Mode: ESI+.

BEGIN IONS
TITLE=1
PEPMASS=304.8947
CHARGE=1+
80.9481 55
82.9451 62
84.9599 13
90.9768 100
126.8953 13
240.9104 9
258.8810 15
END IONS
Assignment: Likely inorganic or metal-containing ion. It comes off at 0.6 min.

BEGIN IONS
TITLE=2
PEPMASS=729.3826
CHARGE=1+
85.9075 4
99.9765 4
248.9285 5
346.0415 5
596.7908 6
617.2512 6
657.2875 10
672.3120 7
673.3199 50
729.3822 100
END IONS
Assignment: Tentative composition C38H58NaO12+. It comes off at 10.6 min.
Peak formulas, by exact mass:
- m/z 729.3822 precursor
- m/z 673.3199 C34H50NaO12+ loss of C4H8
- m/z 672.3120 C34H49NaO12+•
- m/z 657.2875 C33H46NaO12+ loss of C5H12

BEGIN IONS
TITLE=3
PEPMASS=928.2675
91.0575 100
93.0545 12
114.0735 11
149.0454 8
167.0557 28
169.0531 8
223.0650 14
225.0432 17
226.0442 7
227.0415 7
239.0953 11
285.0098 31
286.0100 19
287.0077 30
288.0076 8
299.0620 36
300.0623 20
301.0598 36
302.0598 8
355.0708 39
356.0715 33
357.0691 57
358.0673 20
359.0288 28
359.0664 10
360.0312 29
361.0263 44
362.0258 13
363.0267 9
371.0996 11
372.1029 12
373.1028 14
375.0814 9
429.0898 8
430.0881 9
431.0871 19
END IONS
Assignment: Low-mass fragments fit 93.0545 C3H9O3+. Formula: undetermined. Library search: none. It comes off at 11.5 min.

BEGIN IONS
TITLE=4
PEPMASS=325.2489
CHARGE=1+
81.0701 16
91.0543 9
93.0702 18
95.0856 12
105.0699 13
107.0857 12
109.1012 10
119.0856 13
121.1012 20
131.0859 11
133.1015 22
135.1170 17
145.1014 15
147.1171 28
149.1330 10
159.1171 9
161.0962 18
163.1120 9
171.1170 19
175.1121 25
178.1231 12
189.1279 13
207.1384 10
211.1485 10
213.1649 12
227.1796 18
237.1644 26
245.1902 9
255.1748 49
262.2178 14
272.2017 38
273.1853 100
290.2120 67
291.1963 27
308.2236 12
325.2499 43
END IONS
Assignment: Tentative composition C18H33N2O3+. This spectrum alone may not be enough to confirm it. It comes off at 6.9 min.
Peak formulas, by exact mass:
- m/z 325.2499 precursor
- m/z 290.2120 C18H28NO2+ loss of H2O + NH3
- m/z 272.2017 C18H26NO+ loss of 2 H2O + NH3
- m/z 262.2178 C17H28NO+ loss of CH5NO2
- m/z 245.1902 C17H25O+ loss of CH8N2O2
- m/z 227.1796 C17H23+ loss of CH10N2O3
- m/z 213.1649 C16H21+ loss of C2H12N2O3
- m/z 211.1485 C16H19+ loss of C2H14N2O3
- m/z 207.1384 C13H19O2+ loss of C5H14N2O
- m/z 178.1231 C11H16NO+ loss of C7H17NO2
- m/z 175.1121 C12H15O+ loss of C6H18N2O2
- m/z 171.1170 C13H15+ loss of C5H18N2O3
- m/z 163.1120 C11H15O+ loss of C7H18N2O2
- m/z 161.0962 C11H13O+ loss of C7H20N2O2
- m/z 159.1171 C12H15+ loss of C6H18N2O3
- m/z 149.1330 C11H17+ loss of C7H16N2O3
- m/z 147.1171 C11H15+ loss of C7H18N2O3
- m/z 145.1014 C11H13+ loss of C7H20N2O3
- m/z 135.1170 C10H15+ loss of C8H18N2O3
- m/z 133.1015 C10H13+ loss of C8H20N2O3
- m/z 131.0859 C10H11+ loss of C8H22N2O3
- m/z 121.1012 C9H13+
- m/z 119.0856 C9H11+
- m/z 109.1012 C8H13+
- m/z 107.0857 C8H11+
- m/z 105.0699 C8H9+
- m/z 95.0856 C7H11+
- m/z 93.0702 C7H9+
- m/z 91.0543 C7H7+
- m/z 81.0701 C6H9+

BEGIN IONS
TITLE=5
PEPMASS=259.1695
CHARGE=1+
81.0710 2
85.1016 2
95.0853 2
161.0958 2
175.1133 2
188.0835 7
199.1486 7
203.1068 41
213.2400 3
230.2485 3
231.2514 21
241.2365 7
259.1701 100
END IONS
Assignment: Tentative composition C17H23O2+. It comes off at 10.4 min.
Peak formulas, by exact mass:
- m/z 259.1701 precursor
- m/z 203.1068 C13H15O2+ loss of C4H8
- m/z 199.1486 C15H19+ loss of C2H4O2
- m/z 188.0835 C12H12O2+•
- m/z 161.0958 C11H13O+ loss of C6H10O
- m/z 95.0853 C7H11+ loss of C10H12O2
- m/z 85.1016 C6H13+ loss of C11H10O2
- m/z 81.0710 C6H9+ loss of C11H14O2
Possible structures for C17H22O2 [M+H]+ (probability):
- 2,2,8,8,10-pentamethyl-6,7-dihydropyrano[3,2-g]chromene, Cc1c2c(cc3c1OC(C)(C)CC3)C=CC(C)(C)O2 16%
- CC1=CCC2(C)C(=O)C1CC1=C2CC(C)(C)CC1=O 6%
- 6-butan-2-yl-7-methyl-4-propan-2-ylchromen-2-one, CCC(C)c1cc2c(C(C)C)cc(=O)oc2cc1C 4%
- something else 74%

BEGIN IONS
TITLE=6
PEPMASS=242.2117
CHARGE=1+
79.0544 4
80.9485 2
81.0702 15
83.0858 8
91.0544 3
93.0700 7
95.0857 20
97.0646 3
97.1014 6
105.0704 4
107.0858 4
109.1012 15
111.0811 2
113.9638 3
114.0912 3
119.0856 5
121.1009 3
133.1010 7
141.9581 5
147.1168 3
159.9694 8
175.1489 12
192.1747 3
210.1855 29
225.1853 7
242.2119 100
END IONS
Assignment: [M+H]+ of C14H27NO2; a weak lead is methyl (Z)-13-aminotridec-8-enoate, COC(=O)CCCCCCC=CCCCCN or something close to it. It comes off at 9.4 min.
Peak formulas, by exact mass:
- m/z 242.2119 precursor
- m/z 225.1853 C14H25O2+ loss of NH3
- m/z 210.1855 C13H24NO+ loss of CH4O
- m/z 192.1747 C13H22N+ loss of CH6O2
- m/z 175.1489 C13H19+ loss of CH9NO2
- m/z 147.1168 C11H15+ loss of C3H13NO2
- m/z 133.1010 C10H13+ loss of C4H15NO2
- m/z 121.1009 C9H13+ loss of C5H15NO2
- m/z 119.0856 C9H11+ loss of C5H17NO2
- m/z 114.0912 C6H12NO+ loss of C8H16O
- m/z 111.0811 C7H11O+ loss of C7H17NO
- m/z 109.1012 C8H13+ loss of C6H15NO2
- m/z 107.0858 C8H11+ loss of C6H17NO2
- m/z 105.0704 C8H9+ loss of C6H19NO2
- m/z 97.1014 C7H13+ loss of C7H15NO2
- m/z 97.0646 C6H9O+ loss of C8H19NO
- m/z 95.0857 C7H11+ loss of C7H17NO2
- m/z 93.0700 C7H9+ loss of C7H19NO2
- m/z 91.0544 C7H7+ loss of C7H21NO2
- m/z 83.0858 C6H11+ loss of C8H17NO2
- m/z 81.0702 C6H9+ loss of C8H19NO2
- m/z 79.0544 C6H7+ loss of C8H21NO2
Possible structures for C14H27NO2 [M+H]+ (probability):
- methyl (Z)-13-aminotridec-8-enoate, COC(=O)CCCCCCC=CCCCCN 54%
- something else 46%

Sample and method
MS platform: Q Exactive
Run type: blank
Title: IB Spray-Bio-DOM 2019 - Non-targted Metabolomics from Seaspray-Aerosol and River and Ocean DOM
